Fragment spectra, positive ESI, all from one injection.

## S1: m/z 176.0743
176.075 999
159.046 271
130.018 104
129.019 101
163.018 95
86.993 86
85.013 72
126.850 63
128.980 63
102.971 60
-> Ion formula probably C7H14NO2S+. This scan alone may not settle the call. tR 1.3 min.

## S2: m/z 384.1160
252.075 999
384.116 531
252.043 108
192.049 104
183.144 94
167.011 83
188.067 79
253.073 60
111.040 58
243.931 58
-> Tentatively S-N6-succinyladenosine, O=C(O)CC(Nc1ncnc2c1ncn2C1OC(CO)C(O)C1O)C(=O)O (C14H17N5O8, [M+H]+). tR 1.3 min.
Peak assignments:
  384.116 C14H18N5O8+ (precursor)
  253.073 C13H9N4O2+
  252.075 C9H10N5O4+
  188.067 C6H10N3O4+
Possible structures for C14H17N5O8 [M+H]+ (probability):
  S-N6-succinyladenosine, O=C(O)CC(Nc1ncnc2c1ncn2C1OC(CO)C(O)C1O)C(=O)O, p=68%
  not listed, p=32%

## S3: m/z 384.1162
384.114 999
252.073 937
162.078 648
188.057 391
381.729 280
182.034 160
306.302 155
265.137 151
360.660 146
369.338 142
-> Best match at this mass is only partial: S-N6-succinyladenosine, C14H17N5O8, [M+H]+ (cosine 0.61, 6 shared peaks). tR 1.3 min.

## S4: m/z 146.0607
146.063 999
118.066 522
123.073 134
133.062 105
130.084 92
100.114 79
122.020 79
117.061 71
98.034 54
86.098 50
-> Neutral losses: CO to 118.066. Small ions: 118.066 C8H8N+. Formula candidates: C9H8NO+ (score 0.21, explains 24%). tR 1.3 min.

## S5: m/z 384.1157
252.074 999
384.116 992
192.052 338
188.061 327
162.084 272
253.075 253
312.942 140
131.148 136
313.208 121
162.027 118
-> [M+H]+ of C14H17N5O8, probably S-N6-succinyladenosine, O=C(O)CC(Nc1ncnc2c1ncn2C1OC(CO)C(O)C1O)C(=O)O. Likely class: Purine nucleosides. tR 1.3 min.
Peak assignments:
  384.116 C14H18N5O8+ (precursor)
  252.074 C9H10N5O4+ (*n1cnc2c(NC(CC(=O)O)C(=O)O)ncnc21)
Possible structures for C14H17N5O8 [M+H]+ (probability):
  S-N6-succinyladenosine, O=C(O)CC(Nc1ncnc2c1ncn2C1OC(CO)C(O)C1O)C(=O)O, p=78%
  O=C(O)CN(CC(=O)O)c1ncnc2c1ncn2C1OC(CO)C(O)C1O, p=4%
  not listed, p=18%

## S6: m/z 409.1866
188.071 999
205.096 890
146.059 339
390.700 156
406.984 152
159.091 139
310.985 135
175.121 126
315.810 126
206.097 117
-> Ion formula probably C22H25N4O4+. This scan alone may not settle the call. tR 1.6 min.

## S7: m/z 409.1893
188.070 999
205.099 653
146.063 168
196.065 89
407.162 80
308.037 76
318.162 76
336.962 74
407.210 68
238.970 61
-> Ion formula probably C22H25N4O4+. This scan alone may not settle the call. tR 1.7 min.
Peak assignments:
  318.162 C20H20N3O+ (loss of C2H5NO3)
  205.099 C11H13N2O2+
  188.070 C9H8N4O+•

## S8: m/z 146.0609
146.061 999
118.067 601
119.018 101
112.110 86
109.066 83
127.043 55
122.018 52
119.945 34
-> Ion formula probably C9H8NO+. This scan alone may not settle the call. tR 1.7 min.

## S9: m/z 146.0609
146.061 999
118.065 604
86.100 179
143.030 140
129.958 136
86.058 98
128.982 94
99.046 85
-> Ion formula probably C9H8NO+. This scan alone may not settle the call. tR 1.7 min.

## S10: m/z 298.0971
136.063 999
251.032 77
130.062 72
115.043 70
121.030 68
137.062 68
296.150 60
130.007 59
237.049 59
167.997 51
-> Likely formula C11H15N5O3S ([M+H]+, ion C11H16N5O3S+). tR 2.3 min.
Peak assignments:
  136.063 C5H6N5+
  130.062 C4H8N3O2+
  130.007 C3H4N3OS+
  121.030 C7H5O2+
Possible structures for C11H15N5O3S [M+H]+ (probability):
  5'-methylthioadenosine, CSCC1OC(n2cnc3c(N)ncnc32)C(O)C1O, p=23%
  CSC1C(O)C(CO)OC1n1cnc2c(N)ncnc21, p=5%
  not listed, p=72%

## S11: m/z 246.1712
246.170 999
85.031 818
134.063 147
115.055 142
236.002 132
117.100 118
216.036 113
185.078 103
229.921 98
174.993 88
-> Ion formula C12H24NO4+; adduct and structure open. This scan alone may not settle the call. tR 2.4 min.

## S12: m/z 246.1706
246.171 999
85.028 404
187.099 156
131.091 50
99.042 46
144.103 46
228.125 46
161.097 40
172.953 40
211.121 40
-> Ion formula C12H24NO4+; adduct and structure open. tR 2.5 min.

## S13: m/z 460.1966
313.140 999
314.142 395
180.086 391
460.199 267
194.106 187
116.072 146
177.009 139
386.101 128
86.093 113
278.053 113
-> Tentatively 5-methyltetrahydrofolic acid, CN1c2c(nc(N)[nH]c2=O)NCC1CNc1ccc(C(=O)NC(CCC(=O)O)C(=O)O)cc1 (C20H25N7O6, [M+H]+). This scan alone may not settle the call. tR 2.7 min.
Peak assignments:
  460.199 C20H26N7O6+ (precursor)
  313.140 C14H21N2O6+
  278.053 C10H8N5O5+
  194.106 C8H12N5O+
  116.072 C5H10NO2+
Possible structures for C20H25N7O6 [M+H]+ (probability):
  5-methyltetrahydrofolic acid, CN1c2c(nc(N)[nH]c2=O)NCC1CNc1ccc(C(=O)NC(CCC(=O)O)C(=O)O)cc1, p=53%
  not listed, p=47%

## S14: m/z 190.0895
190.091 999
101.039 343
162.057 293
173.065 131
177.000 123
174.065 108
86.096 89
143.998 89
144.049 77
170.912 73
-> Ion formula probably C8H16NO2S+. This scan alone may not settle the call. tR 2.9 min.

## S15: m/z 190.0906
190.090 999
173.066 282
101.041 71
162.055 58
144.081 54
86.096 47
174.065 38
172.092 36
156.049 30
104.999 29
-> Ion formula probably C8H16NO2S+. This scan alone may not settle the call. tR 3.0 min.

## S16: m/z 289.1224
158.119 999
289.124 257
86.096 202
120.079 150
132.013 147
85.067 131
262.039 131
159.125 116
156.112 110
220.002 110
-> Small ions: 86.096 C5H12N+. Possible markers: 86.096 (leucine or isoleucine immonium). tR 3.2 min.

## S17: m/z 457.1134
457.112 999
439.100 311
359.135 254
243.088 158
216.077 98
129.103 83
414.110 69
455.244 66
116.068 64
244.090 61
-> Ion formula C17H22N4O9P+; adduct and structure open. Likely class: Pteridines and derivatives. tR 3.4 min.
Peak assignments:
  457.112 C17H22N4O9P+ (precursor)
  359.135 C17H19N4O5+ (loss of H3PO4)
  129.103 C6H13N2O+

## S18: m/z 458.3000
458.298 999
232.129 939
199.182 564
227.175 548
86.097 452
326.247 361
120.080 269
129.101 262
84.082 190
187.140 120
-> Likely formula C21H39N5O6 ([M+H]+, ion C21H40N5O6+). This scan alone may not settle the call. tR 3.5 min.
Peak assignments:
  458.298 C21H40N5O6+ (precursor)
  199.182 C11H23N2O+
  86.097 C5H12N+
  84.082 C5H10N+

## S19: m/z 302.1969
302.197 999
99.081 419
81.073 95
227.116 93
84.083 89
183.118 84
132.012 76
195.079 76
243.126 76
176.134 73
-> Likely formula C15H27NO5 ([M+H]+, ion C15H28NO5+). tR 3.5 min.

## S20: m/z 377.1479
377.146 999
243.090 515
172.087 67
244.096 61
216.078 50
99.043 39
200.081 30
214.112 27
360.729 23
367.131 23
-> [M+H]+ of C17H20N4O6; probably Riboflavin, Cc1cc2nc3c(=O)[nH]c(=O)nc-3n(CC(O)C(O)C(O)CO)c2cc1C or a near isomer. This scan alone may not settle the call. tR 3.6 min.
Peak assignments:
  377.146 C17H21N4O6+ (precursor)
  243.090 C14H13NO3+•
  216.078 C11H10N3O2+
Possible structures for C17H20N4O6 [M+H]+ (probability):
  Riboflavin, Cc1cc2nc3c(=O)[nH]c(=O)nc-3n(CC(O)C(O)C(O)CO)c2cc1C, p=40%
  Cc1ccc2c(nc3c(=O)[nH]c(=O)nc-3n2CC(O)C(O)C(O)CO)c1C, p=7%
  not listed, p=53%

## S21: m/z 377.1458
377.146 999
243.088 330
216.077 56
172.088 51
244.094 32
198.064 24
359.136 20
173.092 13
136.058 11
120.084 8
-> [M+H]+ of C17H20N4O6, probably Riboflavin, Cc1cc2nc3c(=O)[nH]c(=O)nc-3n(CC(O)C(O)C(O)CO)c2cc1C. Likely class: Pteridines and derivatives. tR 3.6 min.
Peak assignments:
  377.146 C17H21N4O6+ (precursor)
  359.136 C17H19N4O5+ (loss of H2O)
  216.077 C11H10N3O2+
  172.088 C10H10N3+
Possible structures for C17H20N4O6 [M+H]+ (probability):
  Riboflavin, Cc1cc2nc3c(=O)[nH]c(=O)nc-3n(CC(O)C(O)C(O)CO)c2cc1C, p=80%
  not listed, p=20%

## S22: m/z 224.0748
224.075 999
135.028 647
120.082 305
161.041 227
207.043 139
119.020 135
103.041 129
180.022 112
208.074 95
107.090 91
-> Ion formula C11H14NO2S+; adduct and structure open. This scan alone may not settle the call. tR 3.6 min.

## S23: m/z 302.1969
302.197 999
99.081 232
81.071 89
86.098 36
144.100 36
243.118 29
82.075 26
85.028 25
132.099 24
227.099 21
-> Ion formula probably C15H28NO5+. tR 3.6 min.
Peak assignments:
  302.197 C15H28NO5+ (precursor)
  99.081 C6H11O+
  81.071 C6H9+

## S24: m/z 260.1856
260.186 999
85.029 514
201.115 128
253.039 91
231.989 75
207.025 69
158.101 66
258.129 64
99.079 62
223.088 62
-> Ion formula C13H26NO4+; adduct and structure open. tR 3.6 min.

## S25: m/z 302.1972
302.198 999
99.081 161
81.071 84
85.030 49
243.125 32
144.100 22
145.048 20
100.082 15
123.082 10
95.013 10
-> Ion formula probably C15H28NO5+. This scan alone may not settle the call. tR 3.6 min.
Peak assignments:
  302.198 C15H28NO5+ (precursor)
  123.082 C8H11O+
  99.081 C6H11O+
  95.013 C5H3O2+
  85.030 C4H5O2+
  81.071 C6H9+

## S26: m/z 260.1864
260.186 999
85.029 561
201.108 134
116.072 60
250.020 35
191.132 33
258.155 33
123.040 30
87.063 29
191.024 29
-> Ion formula probably C13H26NO4+. tR 3.6 min.
Peak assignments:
  260.186 C13H26NO4+ (precursor)
  116.072 C5H10NO2+
  85.029 C4H5O2+

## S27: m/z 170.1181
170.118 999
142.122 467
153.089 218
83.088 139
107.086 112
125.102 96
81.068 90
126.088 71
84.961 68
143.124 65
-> Likely formula C9H15NO2 ([M+H]+, ion C9H16NO2+). tR 3.7 min.

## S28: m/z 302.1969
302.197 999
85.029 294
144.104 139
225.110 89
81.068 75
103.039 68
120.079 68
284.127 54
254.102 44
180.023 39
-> Likely formula C15H27NO5 ([M+H]+, ion C15H28NO5+). tR 3.7 min.

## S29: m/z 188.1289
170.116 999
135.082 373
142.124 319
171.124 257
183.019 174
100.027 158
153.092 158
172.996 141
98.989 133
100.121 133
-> Ion formula probably C9H18NO3+. tR 3.7 min.

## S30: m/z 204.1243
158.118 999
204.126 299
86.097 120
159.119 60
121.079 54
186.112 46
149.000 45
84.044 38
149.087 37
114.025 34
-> Ion formula probably C9H18NO4+. Likely class: Carboxylic acids and derivatives. This scan alone may not settle the call. tR 3.7 min.
Peak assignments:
  204.126 C9H18NO4+ (precursor)
  158.118 C8H16NO2+ (loss of CH2O2)
  86.097 C5H12N+

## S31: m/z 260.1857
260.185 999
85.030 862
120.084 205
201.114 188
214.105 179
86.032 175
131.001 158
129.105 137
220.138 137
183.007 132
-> Neutral losses: C3H9N to 201.114. tR 3.7 min.

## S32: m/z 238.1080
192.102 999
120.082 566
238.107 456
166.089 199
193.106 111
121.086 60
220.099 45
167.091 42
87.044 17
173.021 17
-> Ion formula probably C12H16NO4+. This scan alone may not settle the call. tR 4.0 min.

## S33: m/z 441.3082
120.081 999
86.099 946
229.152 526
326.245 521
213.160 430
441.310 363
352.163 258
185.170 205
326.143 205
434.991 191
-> Small ions: 120.081 C8H10N+. Possible markers: 120.081 (phenylalanine immonium). tR 4.3 min.

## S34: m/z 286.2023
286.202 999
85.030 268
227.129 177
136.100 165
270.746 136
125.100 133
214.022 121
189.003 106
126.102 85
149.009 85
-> Ion formula probably C15H28NO4+. tR 4.7 min.

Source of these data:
Organism: Mus musculus
Mass spectrometer: Bruker impact HD (Q-TOF)
Preparation in this study: Untargeted LC-MS/MS on a Bruker impact HD Q-TOF of extracts from maternal and fetal tissues, serum, urine, feces and cecal content.
Sample: time: embryonic day 17.5; material: placenta
Data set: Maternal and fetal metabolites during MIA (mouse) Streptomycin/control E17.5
